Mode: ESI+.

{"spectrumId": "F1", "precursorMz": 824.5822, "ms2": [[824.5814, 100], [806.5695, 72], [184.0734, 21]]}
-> Best ion formula, uncertain: C46H83NO9P+. Retention 5.0 min.
Peak formulas, by exact mass: 184.0734 = C5H15NO4P+; 806.5695 = C46H81NO8P+ (loss of H2O); 824.5814 = C46H83NO9P+ (precursor)

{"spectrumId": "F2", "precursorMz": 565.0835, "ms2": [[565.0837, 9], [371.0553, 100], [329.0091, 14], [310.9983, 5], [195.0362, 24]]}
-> Tentative formulas, best first: C16H27N2O16P2+ (94% of fragment height). Retention 5.0 min.

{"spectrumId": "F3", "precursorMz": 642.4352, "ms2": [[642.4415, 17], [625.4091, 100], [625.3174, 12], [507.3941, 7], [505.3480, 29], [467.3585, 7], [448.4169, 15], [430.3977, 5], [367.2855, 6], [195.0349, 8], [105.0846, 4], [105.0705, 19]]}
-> Best ion formula, uncertain: C38H60NO7+. Retention 5.0 min.
Ranked candidates for C38H56O7 [M+NH4]+: CCCCCCCCCCCCCCCC(=O)OCC(O)C1OC(c2ccc(C)cc2)OC2COC(c3ccc(C)cc3)OC21 (in silico) (0.10); none of these (0.90)
Peak formulas, by exact mass: 105.0705 = C8H9+; 367.2855 = C22H39O4+; 448.4169 = C29H54NO2+; 625.4091 = C38H57O7+ (loss of NH3); 642.4415 = C38H60NO7+ (precursor)

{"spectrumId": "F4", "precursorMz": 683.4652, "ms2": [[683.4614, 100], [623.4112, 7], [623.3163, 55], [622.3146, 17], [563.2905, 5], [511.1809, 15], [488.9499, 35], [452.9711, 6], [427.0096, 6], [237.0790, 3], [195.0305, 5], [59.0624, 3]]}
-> Best ion formula, uncertain: C38H68O8P+. Another ion of the same compound would help confirm this. Retention 5.0 min.

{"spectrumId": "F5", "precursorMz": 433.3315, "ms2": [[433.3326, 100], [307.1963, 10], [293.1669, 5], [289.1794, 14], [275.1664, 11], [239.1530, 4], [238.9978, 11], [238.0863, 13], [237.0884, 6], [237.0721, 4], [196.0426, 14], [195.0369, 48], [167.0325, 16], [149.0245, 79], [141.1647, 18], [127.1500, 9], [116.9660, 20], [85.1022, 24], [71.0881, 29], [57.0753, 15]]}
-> The ion is C27H45O4+. A better scan would help confirm this. Retention 5.1 min.

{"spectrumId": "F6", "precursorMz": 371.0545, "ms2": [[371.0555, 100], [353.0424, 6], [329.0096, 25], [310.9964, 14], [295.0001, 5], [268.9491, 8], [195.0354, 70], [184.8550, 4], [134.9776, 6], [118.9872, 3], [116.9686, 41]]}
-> Likely metal adduct ion. Retention 5.1 min.

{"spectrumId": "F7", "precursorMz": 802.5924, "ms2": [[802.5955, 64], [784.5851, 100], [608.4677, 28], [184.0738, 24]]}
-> Likely the lipid PC 36:2;O (C44H84NO9P, [M+H]+). A better scan would help confirm this. Retention 5.1 min.
Peak formulas, by exact mass: 184.0738 = C5H15NO4P+; 608.4677 = C32H67NO7P+; 784.5851 = C44H83NO8P+ (loss of H2O); 802.5955 = C44H85NO9P+ (precursor)

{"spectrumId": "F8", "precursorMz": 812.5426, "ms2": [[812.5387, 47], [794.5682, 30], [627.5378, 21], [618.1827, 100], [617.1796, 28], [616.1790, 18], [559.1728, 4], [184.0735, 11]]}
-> Best ion formula, uncertain: C42H80NNaO10P+. Another ion of the same compound would help confirm this. Retention 5.2 min.

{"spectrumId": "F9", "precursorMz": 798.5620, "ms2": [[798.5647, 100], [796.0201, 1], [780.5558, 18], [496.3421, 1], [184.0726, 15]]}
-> Likely formula C44H80NO9P ([M+H]+, ion C44H81NO9P+). Retention 5.2 min.
Peak formulas, by exact mass: 184.0726 = C5H15NO4P+; 496.3421 = C24H51NO7P+; 780.5558 = C44H79NO8P+ (loss of H2O); 798.5647 = C44H81NO9P+ (precursor)

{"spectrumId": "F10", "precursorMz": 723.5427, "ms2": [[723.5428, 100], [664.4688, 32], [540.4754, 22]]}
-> Tentatively the lipid SM 34:2;O2 (C39H77N2O6P, [M+Na]+). Retention 5.3 min.
Peak formulas, by exact mass: 664.4688 = C36H68NNaO6P+ (loss of C3H9N); 723.5428 = C39H77N2NaO6P+ (precursor)

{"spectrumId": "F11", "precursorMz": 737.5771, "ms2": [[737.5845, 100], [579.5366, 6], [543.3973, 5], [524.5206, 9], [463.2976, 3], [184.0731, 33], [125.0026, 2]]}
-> Tentatively the lipid PC 31:0 (C39H78NO8P, [M+NH4]+). A better scan would help confirm this. Retention 5.3 min.
Peak formulas, by exact mass: 184.0731 = C5H15NO4P+; 524.5206 = C37H66N+; 737.5845 = C39H82N2O8P+ (precursor)

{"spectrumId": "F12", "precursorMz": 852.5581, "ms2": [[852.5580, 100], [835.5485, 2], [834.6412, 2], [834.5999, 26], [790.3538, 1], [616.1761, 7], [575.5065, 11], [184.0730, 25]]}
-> The ion is C43H83NO13P+. A better scan would help confirm this. Retention 5.3 min.
Peak formulas, by exact mass: 184.0730 = C5H15NO4P+; 575.5065 = C37H67O4+; 852.5580 = C43H83NO13P+ (precursor)

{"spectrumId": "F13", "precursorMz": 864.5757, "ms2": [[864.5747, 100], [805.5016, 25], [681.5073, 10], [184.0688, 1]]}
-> Best ion formula, uncertain: C46H84NNaO10P+. Retention 5.3 min.
Peak formulas, by exact mass: 805.5016 = C43H75NaO10P+ (loss of C3H9N); 864.5747 = C46H84NNaO10P+ (precursor)

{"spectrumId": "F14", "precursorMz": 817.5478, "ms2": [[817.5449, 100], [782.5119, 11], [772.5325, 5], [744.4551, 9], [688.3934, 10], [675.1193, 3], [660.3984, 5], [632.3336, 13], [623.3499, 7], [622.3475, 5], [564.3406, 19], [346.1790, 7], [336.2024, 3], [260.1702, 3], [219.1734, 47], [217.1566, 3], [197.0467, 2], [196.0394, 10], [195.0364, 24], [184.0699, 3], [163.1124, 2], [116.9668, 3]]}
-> Best ion formula, uncertain: C48H73N4O7+. Likely class: Benzene and substituted derivatives. A better scan would help confirm this. Retention 5.4 min.
Peak formulas, by exact mass: 163.1124 = C11H15O+; 336.2024 = C15H30NO7+; 564.3406 = C33H46N3O5+; 622.3475 = C35H48N3O7+; 632.3336 = C36H46N3O7+; 660.3984 = C39H54N3O6+; 688.3934 = C40H54N3O7+; 744.4551 = C44H62N3O7+ (loss of C4H11N); 782.5119 = C48H68N3O6+ (loss of H2O + NH3); 817.5449 = C48H73N4O7+ (precursor)

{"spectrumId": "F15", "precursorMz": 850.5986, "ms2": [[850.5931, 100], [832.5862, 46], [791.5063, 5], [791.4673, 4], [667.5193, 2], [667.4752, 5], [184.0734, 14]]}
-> Likely the lipid PC 40:6;O (C48H84NO9P, [M+H]+). Retention 5.4 min.
Peak formulas, by exact mass: 184.0734 = C5H15NO4P+; 832.5862 = C48H83NO8P+ (loss of H2O); 850.5931 = C48H85NO9P+ (precursor)

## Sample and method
Study organism: Homo sapiens/Rattus norvegicus
Study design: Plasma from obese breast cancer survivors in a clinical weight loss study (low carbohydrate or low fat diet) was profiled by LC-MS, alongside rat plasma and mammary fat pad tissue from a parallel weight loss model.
Sample: method: QTOF positive mode
Dataset: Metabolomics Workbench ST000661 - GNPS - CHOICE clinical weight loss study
Keywords: Metabolomics Workbench, ST000661, MS analysis
MassIVE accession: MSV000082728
